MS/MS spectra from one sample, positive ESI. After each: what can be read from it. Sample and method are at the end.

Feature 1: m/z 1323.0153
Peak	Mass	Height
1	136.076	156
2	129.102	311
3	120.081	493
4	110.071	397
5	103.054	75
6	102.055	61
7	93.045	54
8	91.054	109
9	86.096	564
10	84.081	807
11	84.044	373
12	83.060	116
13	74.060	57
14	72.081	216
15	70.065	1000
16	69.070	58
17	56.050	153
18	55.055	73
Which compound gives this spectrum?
Low-mass fragments fit 136.076 C8H10NO+, 129.102 C6H13N2O+, 120.081 C8H10N+, 110.071 C5H8N3+, 103.054 C8H7+, 102.055 C4H8NO2+, 93.045 C5H5N2+, 91.054 C7H7+, 86.096 C5H12N+, 84.081 C5H10N+, 84.044 C4H6NO+, 83.060 C4H7N2+, 74.060 C3H8NO+, 72.081 C4H10N+, 70.065 C4H8N+, 69.070 C5H9+, 56.050 C3H6N+, 55.055 C4H7+. Possible markers: 136.076 (tyrosine immonium), 120.081 (phenylalanine immonium), 110.071 (histidine immonium). Retention 5.2 min.

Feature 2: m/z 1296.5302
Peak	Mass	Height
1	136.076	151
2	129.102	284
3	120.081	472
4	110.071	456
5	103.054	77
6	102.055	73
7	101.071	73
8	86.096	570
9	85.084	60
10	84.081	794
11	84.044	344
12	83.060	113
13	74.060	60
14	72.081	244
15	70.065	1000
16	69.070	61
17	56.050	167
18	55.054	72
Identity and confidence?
Low-mass fragments fit 136.076 C8H10NO+, 129.102 C6H13N2O+, 120.081 C8H10N+, 110.071 C5H8N3+, 103.054 C8H7+, 102.055 C4H8NO2+, 101.071 C4H9N2O+, 86.096 C5H12N+, 84.081 C5H10N+, 84.044 C4H6NO+, 83.060 C4H7N2+, 74.060 C3H8NO+, 72.081 C4H10N+, 70.065 C4H8N+, 69.070 C5H9+, 56.050 C3H6N+, 55.054 C4H7+. Possible markers: 136.076 (tyrosine immonium), 120.081 (phenylalanine immonium), 110.071 (histidine immonium). Retention 5.2 min.

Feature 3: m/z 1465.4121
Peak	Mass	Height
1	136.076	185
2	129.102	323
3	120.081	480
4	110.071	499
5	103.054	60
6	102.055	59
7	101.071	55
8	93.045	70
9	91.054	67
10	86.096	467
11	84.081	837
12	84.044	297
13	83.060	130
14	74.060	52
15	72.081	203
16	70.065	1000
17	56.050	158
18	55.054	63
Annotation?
Low-mass fragments fit 136.076 C8H10NO+, 129.102 C6H13N2O+, 120.081 C8H10N+, 110.071 C5H8N3+, 103.054 C8H7+, 102.055 C4H8NO2+, 101.071 C4H9N2O+, 93.045 C5H5N2+, 91.054 C7H7+, 86.096 C5H12N+, 84.081 C5H10N+, 84.044 C4H6NO+, 83.060 C4H7N2+, 74.060 C3H8NO+, 72.081 C4H10N+, 70.065 C4H8N+, 56.050 C3H6N+, 55.054 C4H7+. Possible markers: 136.076 (tyrosine immonium), 120.081 (phenylalanine immonium), 110.071 (histidine immonium). Retention 5.2 min.

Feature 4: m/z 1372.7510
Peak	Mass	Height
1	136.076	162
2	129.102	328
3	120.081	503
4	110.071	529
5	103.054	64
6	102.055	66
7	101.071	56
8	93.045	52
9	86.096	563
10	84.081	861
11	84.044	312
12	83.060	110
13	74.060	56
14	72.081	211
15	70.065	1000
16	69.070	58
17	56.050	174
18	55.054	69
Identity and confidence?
Low-mass fragments fit 136.076 C8H10NO+, 129.102 C6H13N2O+, 120.081 C8H10N+, 110.071 C5H8N3+, 103.054 C8H7+, 102.055 C4H8NO2+, 101.071 C4H9N2O+, 93.045 C5H5N2+, 86.096 C5H12N+, 84.081 C5H10N+, 84.044 C4H6NO+, 83.060 C4H7N2+, 74.060 C3H8NO+, 72.081 C4H10N+, 70.065 C4H8N+, 69.070 C5H9+, 56.050 C3H6N+, 55.054 C4H7+. Possible markers: 136.076 (tyrosine immonium), 120.081 (phenylalanine immonium), 110.071 (histidine immonium). Retention 5.2 min.

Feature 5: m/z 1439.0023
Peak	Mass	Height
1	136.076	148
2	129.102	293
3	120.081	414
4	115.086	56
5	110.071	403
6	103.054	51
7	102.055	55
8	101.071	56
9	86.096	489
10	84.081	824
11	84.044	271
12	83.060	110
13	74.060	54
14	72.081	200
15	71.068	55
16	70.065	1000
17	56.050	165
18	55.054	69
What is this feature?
Low-mass fragments fit 136.076 C8H10NO+, 129.102 C6H13N2O+, 120.081 C8H10N+, 115.086 C5H11N2O+, 110.071 C5H8N3+, 103.054 C8H7+, 102.055 C4H8NO2+, 101.071 C4H9N2O+, 86.096 C5H12N+, 84.081 C5H10N+, 84.044 C4H6NO+, 83.060 C4H7N2+, 74.060 C3H8NO+, 72.081 C4H10N+, 70.065 C4H8N+, 56.050 C3H6N+, 55.054 C4H7+. Possible markers: 120.081 (phenylalanine immonium), 110.071 (histidine immonium), 86.096 (leucine or isoleucine immonium). Retention 5.3 min.

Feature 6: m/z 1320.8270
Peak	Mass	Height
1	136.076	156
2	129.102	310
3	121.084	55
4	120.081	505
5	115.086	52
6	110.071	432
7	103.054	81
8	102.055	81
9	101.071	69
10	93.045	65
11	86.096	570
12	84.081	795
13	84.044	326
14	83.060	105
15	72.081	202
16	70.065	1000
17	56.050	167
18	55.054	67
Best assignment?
Low-mass fragments fit 136.076 C8H10NO+, 129.102 C6H13N2O+, 120.081 C8H10N+, 115.086 C5H11N2O+, 110.071 C5H8N3+, 103.054 C8H7+, 102.055 C4H8NO2+, 101.071 C4H9N2O+, 93.045 C5H5N2+, 86.096 C5H12N+, 84.081 C5H10N+, 84.044 C4H6NO+, 83.060 C4H7N2+, 72.081 C4H10N+, 70.065 C4H8N+, 56.050 C3H6N+, 55.054 C4H7+. Possible markers: 136.076 (tyrosine immonium), 120.081 (phenylalanine immonium), 110.071 (histidine immonium). Retention 5.2 min.

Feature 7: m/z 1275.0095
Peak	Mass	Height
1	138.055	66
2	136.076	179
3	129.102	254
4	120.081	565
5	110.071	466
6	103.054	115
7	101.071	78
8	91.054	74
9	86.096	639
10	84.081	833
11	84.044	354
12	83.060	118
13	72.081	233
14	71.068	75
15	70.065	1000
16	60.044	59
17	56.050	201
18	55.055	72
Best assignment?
Low-mass fragments fit 138.055 C7H8NO2+, 136.076 C8H10NO+, 129.102 C6H13N2O+, 120.081 C8H10N+, 110.071 C5H8N3+, 103.054 C8H7+, 101.071 C4H9N2O+, 91.054 C7H7+, 86.096 C5H12N+, 84.081 C5H10N+, 84.044 C4H6NO+, 83.060 C4H7N2+, 72.081 C4H10N+, 70.065 C4H8N+, 60.044 C2H6NO+, 56.050 C3H6N+, 55.055 C4H7+. Possible markers: 136.076 (tyrosine immonium), 120.081 (phenylalanine immonium), 110.071 (histidine immonium). Retention 5.2 min.

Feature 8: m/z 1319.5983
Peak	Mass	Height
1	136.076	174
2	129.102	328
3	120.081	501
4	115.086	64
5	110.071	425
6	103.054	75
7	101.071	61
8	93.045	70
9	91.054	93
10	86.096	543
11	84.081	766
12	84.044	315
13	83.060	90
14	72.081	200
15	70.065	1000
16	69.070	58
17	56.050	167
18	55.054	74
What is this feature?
Low-mass fragments fit 136.076 C8H10NO+, 129.102 C6H13N2O+, 120.081 C8H10N+, 115.086 C5H11N2O+, 110.071 C5H8N3+, 103.054 C8H7+, 101.071 C4H9N2O+, 93.045 C5H5N2+, 91.054 C7H7+, 86.096 C5H12N+, 84.081 C5H10N+, 84.044 C4H6NO+, 83.060 C4H7N2+, 72.081 C4H10N+, 70.065 C4H8N+, 69.070 C5H9+, 56.050 C3H6N+, 55.054 C4H7+. Possible markers: 136.076 (tyrosine immonium), 120.081 (phenylalanine immonium), 110.071 (histidine immonium). Retention 5.2 min.

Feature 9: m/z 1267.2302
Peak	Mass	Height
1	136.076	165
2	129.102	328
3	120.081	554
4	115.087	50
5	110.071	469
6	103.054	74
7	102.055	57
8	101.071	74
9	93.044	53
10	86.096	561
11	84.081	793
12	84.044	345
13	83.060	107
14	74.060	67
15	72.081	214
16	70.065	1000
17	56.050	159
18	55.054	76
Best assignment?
Low-mass fragments fit 136.076 C8H10NO+, 129.102 C6H13N2O+, 120.081 C8H10N+, 110.071 C5H8N3+, 103.054 C8H7+, 102.055 C4H8NO2+, 101.071 C4H9N2O+, 93.044 C5H5N2+, 86.096 C5H12N+, 84.081 C5H10N+, 84.044 C4H6NO+, 83.060 C4H7N2+, 74.060 C3H8NO+, 72.081 C4H10N+, 70.065 C4H8N+, 56.050 C3H6N+, 55.054 C4H7+. Possible markers: 136.076 (tyrosine immonium), 120.081 (phenylalanine immonium), 110.071 (histidine immonium). Retention 5.2 min.

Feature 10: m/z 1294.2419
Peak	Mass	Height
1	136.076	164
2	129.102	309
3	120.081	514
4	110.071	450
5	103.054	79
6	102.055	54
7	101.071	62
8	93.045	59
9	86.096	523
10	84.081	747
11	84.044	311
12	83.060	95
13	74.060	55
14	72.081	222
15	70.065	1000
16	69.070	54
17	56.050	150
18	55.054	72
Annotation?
Low-mass fragments fit 136.076 C8H10NO+, 129.102 C6H13N2O+, 120.081 C8H10N+, 110.071 C5H8N3+, 103.054 C8H7+, 102.055 C4H8NO2+, 101.071 C4H9N2O+, 93.045 C5H5N2+, 86.096 C5H12N+, 84.081 C5H10N+, 84.044 C4H6NO+, 83.060 C4H7N2+, 74.060 C3H8NO+, 72.081 C4H10N+, 70.065 C4H8N+, 69.070 C5H9+, 56.050 C3H6N+, 55.054 C4H7+. Possible markers: 136.076 (tyrosine immonium), 120.081 (phenylalanine immonium), 110.071 (histidine immonium). Retention 5.2 min.

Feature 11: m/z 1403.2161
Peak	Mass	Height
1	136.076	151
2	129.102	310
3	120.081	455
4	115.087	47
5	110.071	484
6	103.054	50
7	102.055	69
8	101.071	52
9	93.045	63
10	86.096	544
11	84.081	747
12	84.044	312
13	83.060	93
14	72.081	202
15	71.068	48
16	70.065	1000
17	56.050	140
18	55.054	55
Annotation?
Low-mass fragments fit 136.076 C8H10NO+, 129.102 C6H13N2O+, 120.081 C8H10N+, 110.071 C5H8N3+, 102.055 C4H8NO2+, 101.071 C4H9N2O+, 93.045 C5H5N2+, 86.096 C5H12N+, 84.081 C5H10N+, 84.044 C4H6NO+, 83.060 C4H7N2+, 72.081 C4H10N+, 70.065 C4H8N+, 56.050 C3H6N+, 55.054 C4H7+. Possible markers: 136.076 (tyrosine immonium), 120.081 (phenylalanine immonium), 110.071 (histidine immonium). Retention 5.2 min.

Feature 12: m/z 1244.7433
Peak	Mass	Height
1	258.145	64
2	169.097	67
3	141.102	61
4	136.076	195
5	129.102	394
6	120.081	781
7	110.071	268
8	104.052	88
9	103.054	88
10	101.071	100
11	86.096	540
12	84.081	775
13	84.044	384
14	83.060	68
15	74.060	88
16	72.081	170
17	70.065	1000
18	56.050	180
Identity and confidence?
Low-mass fragments fit 169.097 C8H13N2O2+, 141.102 C7H13N2O+, 136.076 C8H10NO+, 129.102 C6H13N2O+, 120.081 C8H10N+, 110.071 C5H8N3+, 103.054 C8H7+, 101.071 C4H9N2O+, 86.096 C5H12N+, 84.081 C5H10N+, 84.044 C4H6NO+, 83.060 C4H7N2+, 74.060 C3H8NO+, 72.081 C4H10N+, 70.065 C4H8N+, 56.050 C3H6N+. Possible markers: 136.076 (tyrosine immonium), 120.081 (phenylalanine immonium), 110.071 (histidine immonium). Retention 5.3 min.

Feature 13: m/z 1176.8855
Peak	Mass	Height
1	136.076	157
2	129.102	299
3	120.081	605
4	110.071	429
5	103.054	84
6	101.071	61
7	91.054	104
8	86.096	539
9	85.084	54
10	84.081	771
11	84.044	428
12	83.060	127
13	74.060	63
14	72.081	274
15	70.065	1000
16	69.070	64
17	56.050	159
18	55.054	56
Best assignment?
Low-mass fragments fit 136.076 C8H10NO+, 129.102 C6H13N2O+, 120.081 C8H10N+, 110.071 C5H8N3+, 103.054 C8H7+, 101.071 C4H9N2O+, 91.054 C7H7+, 86.096 C5H12N+, 84.081 C5H10N+, 84.044 C4H6NO+, 83.060 C4H7N2+, 74.060 C3H8NO+, 72.081 C4H10N+, 70.065 C4H8N+, 69.070 C5H9+, 56.050 C3H6N+, 55.054 C4H7+. Possible markers: 136.076 (tyrosine immonium), 120.081 (phenylalanine immonium), 110.071 (histidine immonium). Retention 5.2 min.

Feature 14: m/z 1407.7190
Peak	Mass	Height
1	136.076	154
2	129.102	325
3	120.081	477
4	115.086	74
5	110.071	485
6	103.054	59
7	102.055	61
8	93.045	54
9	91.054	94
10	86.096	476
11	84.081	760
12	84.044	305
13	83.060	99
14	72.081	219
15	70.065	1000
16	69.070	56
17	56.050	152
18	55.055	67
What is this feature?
Low-mass fragments fit 136.076 C8H10NO+, 129.102 C6H13N2O+, 120.081 C8H10N+, 115.086 C5H11N2O+, 110.071 C5H8N3+, 103.054 C8H7+, 102.055 C4H8NO2+, 93.045 C5H5N2+, 91.054 C7H7+, 86.096 C5H12N+, 84.081 C5H10N+, 84.044 C4H6NO+, 83.060 C4H7N2+, 72.081 C4H10N+, 70.065 C4H8N+, 69.070 C5H9+, 56.050 C3H6N+, 55.055 C4H7+. Possible markers: 136.076 (tyrosine immonium), 120.081 (phenylalanine immonium), 110.071 (histidine immonium). Retention 5.3 min.

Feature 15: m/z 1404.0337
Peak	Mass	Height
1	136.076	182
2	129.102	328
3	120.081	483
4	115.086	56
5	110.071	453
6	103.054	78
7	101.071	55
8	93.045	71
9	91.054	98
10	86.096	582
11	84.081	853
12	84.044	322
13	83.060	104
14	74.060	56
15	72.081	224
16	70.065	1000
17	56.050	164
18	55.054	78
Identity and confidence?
Low-mass fragments fit 136.076 C8H10NO+, 129.102 C6H13N2O+, 120.081 C8H10N+, 115.086 C5H11N2O+, 110.071 C5H8N3+, 103.054 C8H7+, 101.071 C4H9N2O+, 93.045 C5H5N2+, 91.054 C7H7+, 86.096 C5H12N+, 84.081 C5H10N+, 84.044 C4H6NO+, 83.060 C4H7N2+, 74.060 C3H8NO+, 72.081 C4H10N+, 70.065 C4H8N+, 56.050 C3H6N+, 55.054 C4H7+. Possible markers: 136.076 (tyrosine immonium), 120.081 (phenylalanine immonium), 110.071 (histidine immonium). Retention 5.3 min.

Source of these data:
Organism: Mus musculus
MS platform: Q Exactive
Study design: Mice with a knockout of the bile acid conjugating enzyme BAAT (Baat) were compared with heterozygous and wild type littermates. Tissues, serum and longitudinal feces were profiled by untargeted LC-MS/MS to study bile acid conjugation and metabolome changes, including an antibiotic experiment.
Material: blood serum
Extract: 70% methanol
Project: BAAT knockout mouse metabolome
